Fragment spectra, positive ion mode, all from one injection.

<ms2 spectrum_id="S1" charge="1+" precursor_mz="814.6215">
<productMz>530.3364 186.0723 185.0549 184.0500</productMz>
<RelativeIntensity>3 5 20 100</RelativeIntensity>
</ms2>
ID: Ion formula probably C46H87NO8P+. The selected precursor is its M+2 isotope peak. Estimated probability 0.78. RT = 21.7 min

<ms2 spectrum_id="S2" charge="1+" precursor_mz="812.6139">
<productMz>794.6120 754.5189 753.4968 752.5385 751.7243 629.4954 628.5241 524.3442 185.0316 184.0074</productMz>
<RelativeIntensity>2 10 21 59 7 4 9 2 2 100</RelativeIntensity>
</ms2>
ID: Ion formula probably C46H87NO8P+. Estimated probability 0.70. RT = 22.0 min

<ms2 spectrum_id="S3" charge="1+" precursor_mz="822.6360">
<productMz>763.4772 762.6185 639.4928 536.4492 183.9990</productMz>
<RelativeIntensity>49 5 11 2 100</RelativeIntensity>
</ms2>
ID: Ion formula probably C48H89NO7P+. This scan alone may not settle the call. RT = 21.8 min

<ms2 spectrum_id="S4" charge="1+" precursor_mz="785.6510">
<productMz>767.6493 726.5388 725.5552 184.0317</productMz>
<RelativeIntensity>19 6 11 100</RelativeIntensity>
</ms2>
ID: Probably SM 40:2;O2, C45H89N2O6P, as [M+H]+. Estimated probability 0.78. RT = 22.0 min

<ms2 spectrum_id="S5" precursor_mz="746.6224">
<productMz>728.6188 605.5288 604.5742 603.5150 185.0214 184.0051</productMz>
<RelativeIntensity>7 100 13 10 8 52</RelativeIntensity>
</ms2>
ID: Ion formula probably C42H86N2O6P+. The selected precursor is its M+1 isotope peak. Estimated probability 0.62. RT = 21.4 min

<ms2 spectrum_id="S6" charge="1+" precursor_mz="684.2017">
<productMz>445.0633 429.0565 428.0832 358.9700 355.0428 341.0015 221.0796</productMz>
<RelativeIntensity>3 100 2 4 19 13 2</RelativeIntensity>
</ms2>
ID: Likely siloxane background ion. This scan alone may not settle the call. Estimated probability 0.93. RT = 21.8 min

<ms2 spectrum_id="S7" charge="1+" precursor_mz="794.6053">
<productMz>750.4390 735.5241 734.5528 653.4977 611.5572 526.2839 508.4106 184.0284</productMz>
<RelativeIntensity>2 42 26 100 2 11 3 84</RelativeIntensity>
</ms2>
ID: Ion formula probably C46H85NO7P+. This scan alone may not settle the call. RT = 21.7 min

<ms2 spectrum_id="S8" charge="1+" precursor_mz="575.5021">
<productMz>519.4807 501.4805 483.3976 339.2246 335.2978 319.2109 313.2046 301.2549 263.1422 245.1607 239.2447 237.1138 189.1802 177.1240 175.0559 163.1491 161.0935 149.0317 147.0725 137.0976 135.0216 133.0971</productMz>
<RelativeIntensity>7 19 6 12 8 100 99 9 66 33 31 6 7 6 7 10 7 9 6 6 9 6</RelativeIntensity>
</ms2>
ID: Composition C37H67O4+; not identified further. This scan alone may not settle the call. Much of the strong signal is not assigned to this ion. RT = 22.4 min

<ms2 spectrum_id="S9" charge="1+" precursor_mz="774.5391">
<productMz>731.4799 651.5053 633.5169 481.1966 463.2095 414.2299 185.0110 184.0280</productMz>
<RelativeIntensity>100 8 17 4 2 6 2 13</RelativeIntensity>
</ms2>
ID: Ion formula probably C43H78NNaO7P+. This scan alone may not settle the call. RT = 21.9 min

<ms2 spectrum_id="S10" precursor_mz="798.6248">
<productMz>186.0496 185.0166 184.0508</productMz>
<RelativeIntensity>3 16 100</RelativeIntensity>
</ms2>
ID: Tentatively the lipid PC 38:2 (C46H88NO8P, [M+H-H2O]+). The selected precursor is its M+2 isotope peak. Estimated probability 0.56. RT = 21.9 min

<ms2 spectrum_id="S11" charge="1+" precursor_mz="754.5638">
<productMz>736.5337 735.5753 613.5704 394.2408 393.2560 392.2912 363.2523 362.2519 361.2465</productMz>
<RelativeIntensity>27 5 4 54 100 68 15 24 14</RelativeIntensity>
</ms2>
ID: Ion formula probably C43H79NO7P+. The selected precursor is its M+2 isotope peak. Estimated probability 0.55. RT = 21.9 min

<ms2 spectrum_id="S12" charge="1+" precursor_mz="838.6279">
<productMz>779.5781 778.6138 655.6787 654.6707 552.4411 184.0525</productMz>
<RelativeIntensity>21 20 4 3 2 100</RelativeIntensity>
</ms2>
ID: Ion formula probably C48H89NO8P+. This scan alone may not settle the call. Estimated probability 0.70. RT = 22.3 min

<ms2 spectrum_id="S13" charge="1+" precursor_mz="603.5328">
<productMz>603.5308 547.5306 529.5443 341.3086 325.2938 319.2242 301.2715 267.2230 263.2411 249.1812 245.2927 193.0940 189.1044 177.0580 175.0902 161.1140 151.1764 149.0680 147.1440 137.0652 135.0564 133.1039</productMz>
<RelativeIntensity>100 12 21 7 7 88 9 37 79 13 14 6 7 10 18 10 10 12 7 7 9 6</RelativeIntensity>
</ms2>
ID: Ion formula probably C39H71O4+. This scan alone may not settle the call. Much of the strong signal is not assigned to this ion. RT = 21.3 min

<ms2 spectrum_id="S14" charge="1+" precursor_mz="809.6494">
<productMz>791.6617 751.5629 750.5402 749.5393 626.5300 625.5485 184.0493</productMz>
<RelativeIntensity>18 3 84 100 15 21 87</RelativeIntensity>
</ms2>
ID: Ion formula probably C47H90N2O6P+. This scan alone may not settle the call. Much of the strong signal is not assigned to this ion. RT = 21.3 min

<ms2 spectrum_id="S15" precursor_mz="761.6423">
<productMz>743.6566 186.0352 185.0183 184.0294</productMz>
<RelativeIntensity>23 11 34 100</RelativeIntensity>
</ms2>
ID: Ion formula probably C43H88N2O6P+. The selected precursor is its M+2 isotope peak. RT = 22.1 min

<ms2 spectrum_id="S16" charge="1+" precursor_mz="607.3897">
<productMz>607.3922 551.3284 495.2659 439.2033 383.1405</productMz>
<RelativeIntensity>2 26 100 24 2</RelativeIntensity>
<label>"precursor" "C34H48O4P+ loss of C4H8" "C30H40O4P+" "C26H32O4P+" ""</label>
</ms2>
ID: Likely formula C38H55O4P ([M+H]+, ion C38H56O4P+). Likely class: Organic phosphoric acids and derivatives. Estimated probability 0.88. RT = 21.2 min.
Chance of each structure for C38H55O4P [M+H]+: CC(C)(C)c1ccc(OP(=O)(Oc2ccc(C(C)(C)C)cc2C(C)(C)C)Oc2ccc(C(C)(C)C)cc2C(C)(C)C)cc1 (in silico), p=0.16; (2-tert-butylphenyl) bis(2,4-ditert-butylphenyl) phosphate, CC(C)(C)c1ccc(OP(=O)(Oc2ccccc2C(C)(C)C)Oc2ccc(C(C)(C)C)cc2C(C)(C)C)c(C(C)(C)C)c1, p=0.04; not listed, p=0.80

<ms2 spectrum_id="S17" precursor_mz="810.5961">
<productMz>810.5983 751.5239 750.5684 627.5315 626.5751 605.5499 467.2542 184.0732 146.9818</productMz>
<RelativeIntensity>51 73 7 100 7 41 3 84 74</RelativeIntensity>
<label>"precursor" "C41H77NaO8P+ loss of C3H9N" "" "" "" "" "" "" "C2H5NaO4P+"</label>
</ms2>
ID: Composition C44H86NNaO8P+; not identified further. This scan alone may not settle the call. Estimated probability 0.92. RT = 22.1 min

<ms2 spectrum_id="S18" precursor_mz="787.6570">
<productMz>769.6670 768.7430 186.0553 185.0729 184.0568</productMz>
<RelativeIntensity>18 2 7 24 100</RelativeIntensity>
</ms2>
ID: Ion formula probably C45H90N2O6P+. The selected precursor is its M+2 isotope peak. RT = 22.4 min

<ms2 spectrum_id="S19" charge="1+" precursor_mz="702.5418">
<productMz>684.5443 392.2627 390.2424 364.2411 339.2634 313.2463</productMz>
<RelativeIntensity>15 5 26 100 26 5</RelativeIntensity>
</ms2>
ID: Ion formula probably C39H77NO7P+. Likely class: Glycerophospholipids. This scan alone may not settle the call. Estimated probability 0.69. RT = 21.8 min

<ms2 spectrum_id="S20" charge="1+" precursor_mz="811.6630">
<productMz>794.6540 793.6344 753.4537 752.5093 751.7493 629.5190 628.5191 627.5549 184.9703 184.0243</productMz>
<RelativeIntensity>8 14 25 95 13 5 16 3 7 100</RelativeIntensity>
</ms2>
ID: Ion formula probably C47H92N2O6P+. This scan alone may not settle the call. Much of the strong signal is not assigned to this ion. RT = 22.2 min

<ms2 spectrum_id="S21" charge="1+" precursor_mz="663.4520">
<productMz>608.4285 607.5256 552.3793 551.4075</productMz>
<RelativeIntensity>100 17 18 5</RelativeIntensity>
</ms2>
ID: Composition C42H64O4P+; not identified further. This scan alone may not settle the call. Much of the strong signal is not assigned to this ion. RT = 21.2 min

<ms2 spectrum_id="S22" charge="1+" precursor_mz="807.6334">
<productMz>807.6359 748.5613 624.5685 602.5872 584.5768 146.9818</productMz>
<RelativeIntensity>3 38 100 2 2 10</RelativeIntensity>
<label>"precursor" "C42H80NNaO6P+ loss of C3H9N" "" "" "" "C2H5NaO4P+"</label>
</ms2>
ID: Tentatively the lipid SM 40:2;O2 (C45H89N2O6P, [M+Na]+). Estimated probability 0.51. RT = 22.3 min

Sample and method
Mass spectrometer: LTQ Velos ETD
Method: LC-MS/MS lipidomics positive mode
Run type: pooled QC
Data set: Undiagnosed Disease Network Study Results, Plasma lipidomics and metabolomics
